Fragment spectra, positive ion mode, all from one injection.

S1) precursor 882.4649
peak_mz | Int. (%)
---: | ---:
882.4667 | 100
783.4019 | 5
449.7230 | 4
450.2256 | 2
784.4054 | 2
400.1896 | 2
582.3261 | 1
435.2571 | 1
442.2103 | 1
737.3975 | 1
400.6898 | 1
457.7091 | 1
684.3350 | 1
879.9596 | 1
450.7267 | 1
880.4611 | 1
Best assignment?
Tentatively xentrivalpeptide A, CC(C)C(NC(=O)Cc1ccccc1)C(=O)NC1C(=O)NC(Cc2ccccc2)C(=O)N2CCCC2C(=O)NC(C(C)C)C(=O)NC(C(C)C)C(=O)NC(C(C)C)C(=O)OC1C or a related isomer (C46H65N7O9, [M+Na]+). Another ion of the same compound would help confirm this. RT 9.6 min.

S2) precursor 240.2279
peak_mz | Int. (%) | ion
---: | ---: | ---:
198.2215 | 100 | C13H28N+ (loss of C2H2O)
199.2254 | 15 | 
97.0996 | 13 | C7H13+ (loss of C8H17NO)
165.0705 | 8 | 
240.2315 | 8 | C15H30NO+ (precursor)
111.1151 | 5 | C8H15+ (loss of C7H15NO)
156.1748 | 2 | 
98.1033 | 2 | 
95.0836 | 2 | 
Identity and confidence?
Likely formula C15H29NO ([M+H]+, ion C15H30NO+). RT 9.9 min.

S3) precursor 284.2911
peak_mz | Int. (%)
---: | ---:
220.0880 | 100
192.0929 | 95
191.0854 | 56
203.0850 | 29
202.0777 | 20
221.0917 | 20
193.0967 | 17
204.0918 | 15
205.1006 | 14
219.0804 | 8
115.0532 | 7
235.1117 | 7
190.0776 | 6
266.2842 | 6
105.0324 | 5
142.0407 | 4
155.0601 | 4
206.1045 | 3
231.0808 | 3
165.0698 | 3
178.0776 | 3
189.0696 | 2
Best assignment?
Ion formula probably C18H38NO+. A better scan would help confirm this. Much of the strong signal is not assigned to this ion. RT 9.6 min.

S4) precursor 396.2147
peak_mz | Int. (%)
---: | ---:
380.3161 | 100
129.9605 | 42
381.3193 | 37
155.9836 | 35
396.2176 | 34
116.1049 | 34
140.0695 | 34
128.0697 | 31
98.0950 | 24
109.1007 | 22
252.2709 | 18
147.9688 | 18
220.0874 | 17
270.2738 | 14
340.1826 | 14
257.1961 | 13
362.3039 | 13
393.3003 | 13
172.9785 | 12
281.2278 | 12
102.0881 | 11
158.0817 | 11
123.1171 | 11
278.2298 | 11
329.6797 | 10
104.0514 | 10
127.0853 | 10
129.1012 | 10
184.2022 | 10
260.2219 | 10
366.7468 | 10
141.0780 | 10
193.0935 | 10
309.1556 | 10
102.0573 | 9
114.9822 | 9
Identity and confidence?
Small ions: 123.1171 C9H15+, 98.0950 C6H12N+. RT 9.8 min.

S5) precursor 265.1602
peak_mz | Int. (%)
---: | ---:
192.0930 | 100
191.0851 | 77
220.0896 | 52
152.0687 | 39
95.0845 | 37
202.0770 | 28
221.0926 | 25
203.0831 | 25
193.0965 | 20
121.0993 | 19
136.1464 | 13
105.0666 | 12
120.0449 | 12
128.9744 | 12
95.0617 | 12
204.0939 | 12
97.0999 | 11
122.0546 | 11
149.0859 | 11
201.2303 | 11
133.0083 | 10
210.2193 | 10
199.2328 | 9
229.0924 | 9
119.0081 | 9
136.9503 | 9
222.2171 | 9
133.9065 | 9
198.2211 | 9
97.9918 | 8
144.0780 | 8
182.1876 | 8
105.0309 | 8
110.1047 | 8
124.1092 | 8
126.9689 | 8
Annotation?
Small ions: 97.0999 C7H13+. RT 9.9 min.

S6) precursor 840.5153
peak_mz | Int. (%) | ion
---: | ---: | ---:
643.3808 | 100 | 
625.3690 | 66 | 
281.1860 | 58 | 
644.3835 | 41 | 
169.1334 | 40 | C9H17N2O+
428.2535 | 35 | 
120.0796 | 33 | C8H10N+
626.3721 | 32 | 
197.1285 | 31 | C10H17N2O2+
400.2584 | 31 | 
133.0847 | 29 | 
296.1968 | 27 | 
840.5179 | 24 | C44H70N7O9+ (precursor)
413.2753 | 19 | 
177.1122 | 18 | 
198.1481 | 16 | C11H20NO2+
544.3121 | 14 | 
526.3011 | 14 | 
102.0664 | 13 | C3H8N3O+
124.0797 | 13 | 
299.1956 | 12 | 
429.2542 | 12 | 
401.2589 | 12 | 
597.3735 | 11 | 
395.2667 | 11 | 
427.2345 | 10 | 
615.3860 | 9 | 
446.2638 | 9 | 
645.3881 | 9 | 
282.1881 | 8 | 
117.0903 | 8 | C6H13O2+
217.1550 | 8 | 
383.3615 | 8 | 
447.2635 | 8 | 
221.1313 | 7 | C17H17+
398.2658 | 7 | 
Best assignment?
Tentatively Xentrivalpeptide G, CCCCCC(=O)NC(C(=O)NC1C(=O)NC(Cc2ccccc2)C(=O)N2CCCC2C(=O)NC(C(C)C)C(=O)NC(C(C)C)C(=O)NC(C(C)C)C(=O)OC1C)C(C)C or a related isomer (C44H69N7O9, [M+H]+). Class: Peptidomimetics. RT 10.0 min.
Possible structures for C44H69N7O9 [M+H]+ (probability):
- Xentrivalpeptide G, CCCCCC(=O)NC(C(=O)NC1C(=O)NC(Cc2ccccc2)C(=O)N2CCCC2C(=O)NC(C(C)C)C(=O)NC(C(C)C)C(=O)NC(C(C)C)C(=O)OC1C)C(C)C 0.26
- CC(C)C(NC(=O)CC(C)(C)C)C(=O)NC1C(=O)NC(Cc2ccccc2)C(=O)N2CCCC2C(=O)NC(C(C)C)C(=O)NC(C(C)C)C(=O)NC(C(C)C)C(=O)OC1C 0.11
- none of these 0.63

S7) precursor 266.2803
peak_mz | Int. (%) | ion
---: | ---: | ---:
95.0838 | 100 | C7H11+ (loss of C11H25N)
192.0932 | 61 | 
210.2220 | 58 | C14H28N+ (loss of C4H8)
220.0871 | 47 | 
191.0847 | 42 | 
109.0995 | 37 | C8H13+ (loss of C10H23N)
152.0693 | 29 | 
98.0946 | 19 | C6H12N+ (loss of C12H24)
204.0920 | 13 | 
97.0991 | 12 | C7H13+ (loss of C11H23N)
137.1312 | 11 | C10H17+ (loss of C8H19N)
111.1145 | 10 | C8H15+ (loss of C10H21N)
121.1005 | 9 | C9H13+ (loss of C9H23N)
228.2319 | 9 | 
107.0840 | 9 | C8H11+ (loss of C10H25N)
202.0766 | 8 | 
132.9660 | 8 | 
221.0950 | 8 | 
122.1051 | 7 | 
205.0998 | 7 | 
154.9401 | 7 | 
203.0892 | 7 | 
96.0917 | 7 | 
102.9285 | 6 | 
124.1123 | 6 | C8H14N+ (loss of C10H22)
104.0501 | 6 | 
114.0898 | 6 | 
129.9959 | 6 | 
134.9522 | 6 | 
191.1251 | 6 | 
161.0157 | 6 | 
165.9916 | 6 | 
211.2265 | 6 | 
118.0637 | 5 | 
130.9971 | 5 | 
154.0761 | 5 | 
What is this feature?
Ion formula probably C18H36N+. Another ion of the same compound would help confirm this. RT 9.9 min.

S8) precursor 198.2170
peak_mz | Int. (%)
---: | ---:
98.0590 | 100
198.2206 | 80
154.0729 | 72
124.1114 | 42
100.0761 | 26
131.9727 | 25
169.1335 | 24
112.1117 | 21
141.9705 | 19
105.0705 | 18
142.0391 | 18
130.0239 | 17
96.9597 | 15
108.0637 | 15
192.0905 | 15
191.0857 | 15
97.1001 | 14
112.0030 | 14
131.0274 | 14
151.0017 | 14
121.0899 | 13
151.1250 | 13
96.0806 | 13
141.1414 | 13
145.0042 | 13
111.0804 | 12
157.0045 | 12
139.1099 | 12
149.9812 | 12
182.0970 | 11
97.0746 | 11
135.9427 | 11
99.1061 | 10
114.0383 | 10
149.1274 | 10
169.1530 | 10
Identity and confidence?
Unassigned. RT 9.9 min.

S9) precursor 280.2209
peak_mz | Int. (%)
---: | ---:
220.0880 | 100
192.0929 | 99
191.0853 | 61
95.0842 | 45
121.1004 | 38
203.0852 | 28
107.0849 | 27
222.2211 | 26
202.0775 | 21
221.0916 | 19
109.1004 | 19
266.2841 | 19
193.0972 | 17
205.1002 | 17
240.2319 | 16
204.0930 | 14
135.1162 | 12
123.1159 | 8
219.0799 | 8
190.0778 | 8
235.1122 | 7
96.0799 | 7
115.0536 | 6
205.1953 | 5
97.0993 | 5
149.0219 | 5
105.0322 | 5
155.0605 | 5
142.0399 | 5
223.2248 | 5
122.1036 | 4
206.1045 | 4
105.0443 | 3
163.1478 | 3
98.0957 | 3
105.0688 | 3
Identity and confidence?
Ion formula probably C15H31NNaO2+. Another ion of the same compound would help confirm this. Much of the strong signal is not assigned to this ion. RT 9.9 min.

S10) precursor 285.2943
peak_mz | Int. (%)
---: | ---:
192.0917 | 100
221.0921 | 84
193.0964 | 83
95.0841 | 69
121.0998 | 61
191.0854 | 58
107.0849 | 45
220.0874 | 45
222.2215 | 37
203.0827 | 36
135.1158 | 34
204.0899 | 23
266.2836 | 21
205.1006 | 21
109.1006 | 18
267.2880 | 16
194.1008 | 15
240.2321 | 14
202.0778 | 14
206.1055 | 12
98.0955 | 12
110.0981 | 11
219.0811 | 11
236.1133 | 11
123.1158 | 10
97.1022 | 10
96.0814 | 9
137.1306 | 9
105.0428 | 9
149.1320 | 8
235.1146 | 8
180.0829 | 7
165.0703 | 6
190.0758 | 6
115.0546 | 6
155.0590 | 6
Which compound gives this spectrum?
Ion formula probably C18H38NO+. What was isolated is the M+1 isotope of that ion. RT 10.0 min.

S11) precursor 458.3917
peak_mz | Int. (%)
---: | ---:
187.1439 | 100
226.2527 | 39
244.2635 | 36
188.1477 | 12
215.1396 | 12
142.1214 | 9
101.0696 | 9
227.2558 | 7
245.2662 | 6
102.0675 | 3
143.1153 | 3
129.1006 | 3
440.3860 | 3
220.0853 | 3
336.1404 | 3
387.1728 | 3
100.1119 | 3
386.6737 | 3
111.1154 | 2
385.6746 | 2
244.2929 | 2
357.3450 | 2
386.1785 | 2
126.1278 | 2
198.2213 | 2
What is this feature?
Small ions: 101.0696 C4H9N2O+. Candidate ion formulas, none certain: C25H52N3O4+ (score 0.11, explains 74%). RT 9.7 min.

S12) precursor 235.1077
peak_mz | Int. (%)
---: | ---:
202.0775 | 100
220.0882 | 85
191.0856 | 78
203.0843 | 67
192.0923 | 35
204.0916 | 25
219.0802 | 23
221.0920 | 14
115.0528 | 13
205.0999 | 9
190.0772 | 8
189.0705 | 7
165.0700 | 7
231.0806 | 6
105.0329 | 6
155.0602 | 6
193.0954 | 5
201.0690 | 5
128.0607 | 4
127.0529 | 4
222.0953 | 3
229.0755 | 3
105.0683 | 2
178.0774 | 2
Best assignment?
Candidate ion formulas, none certain: C17H15O+ (score 0.43, explains 87%). RT 9.6 min.

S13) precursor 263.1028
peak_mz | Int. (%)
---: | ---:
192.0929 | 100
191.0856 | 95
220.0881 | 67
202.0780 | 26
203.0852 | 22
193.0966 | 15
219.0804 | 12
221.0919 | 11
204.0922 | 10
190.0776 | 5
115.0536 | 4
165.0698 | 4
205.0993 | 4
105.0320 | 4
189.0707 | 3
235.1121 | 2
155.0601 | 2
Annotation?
Candidate ion formulas, none certain: C18H15O2+ (score 0.29, explains 86%); C10H19N2O4S+ (score 0.09, explains 96%). RT 9.6 min.

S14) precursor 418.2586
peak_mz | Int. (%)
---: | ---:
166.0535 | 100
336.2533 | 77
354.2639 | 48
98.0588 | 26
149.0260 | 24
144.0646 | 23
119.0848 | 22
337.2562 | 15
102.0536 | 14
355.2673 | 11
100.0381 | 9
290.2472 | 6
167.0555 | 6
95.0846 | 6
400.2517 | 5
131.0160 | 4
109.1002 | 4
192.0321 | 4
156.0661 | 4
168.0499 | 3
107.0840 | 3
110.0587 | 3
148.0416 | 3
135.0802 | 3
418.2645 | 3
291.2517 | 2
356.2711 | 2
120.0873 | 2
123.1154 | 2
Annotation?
Candidate ion formulas, none certain: C21H40NO5S+ (score 0.77, explains 98%). The first would be C21H39NO5S as [M+H]+. Under C21H40NO5S+: assigned ions: 400.2517 C21H38NO4S+, 354.2639 C20H36NO4+, 166.0535 C5H12NO3S+, 149.0260 C5H9O3S+, 144.0646 C6H10NO3+, 131.0160 C5H7O2S+, 119.0848 C9H11+, 102.0536 C4H8NO2+, 100.0381 C4H6NO2+, 98.0588 C5H8NO+, 95.0846 C7H11+. RT 9.5 min.

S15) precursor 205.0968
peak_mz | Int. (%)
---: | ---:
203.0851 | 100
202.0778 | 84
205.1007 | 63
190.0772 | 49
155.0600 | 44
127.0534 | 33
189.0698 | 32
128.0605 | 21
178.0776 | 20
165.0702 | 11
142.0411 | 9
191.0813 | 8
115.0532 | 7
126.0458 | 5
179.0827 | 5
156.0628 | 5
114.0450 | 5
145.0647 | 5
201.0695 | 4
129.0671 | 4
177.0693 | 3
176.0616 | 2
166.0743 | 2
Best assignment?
Ion formula probably C16H13+. RT 9.6 min.

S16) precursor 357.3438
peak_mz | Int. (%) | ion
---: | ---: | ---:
226.2527 | 100 | C15H32N+ (loss of C6H13NO2)
244.2633 | 48 | C15H34NO+ (loss of C6H11NO)
227.2560 | 15 | 
245.2668 | 7 | 
97.0998 | 7 | C7H13+
357.3478 | 5 | C21H45N2O2+ (precursor)
254.2477 | 5 | C16H32NO+ (loss of C5H13NO)
339.3375 | 4 | 
220.0885 | 3 | 
What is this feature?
Ion formula probably C21H45N2O2+. RT 9.8 min.

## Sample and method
Source: Photorhabdus or Xenorhabdus
Mass spectrometer: impact
Preparation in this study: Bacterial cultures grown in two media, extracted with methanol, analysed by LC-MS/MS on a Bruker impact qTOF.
Material: bacterial culture extract
Extract: methanol
Method: Bruker impact qTOF LC-MS/MS
Title: PhotoXeno Thai screen
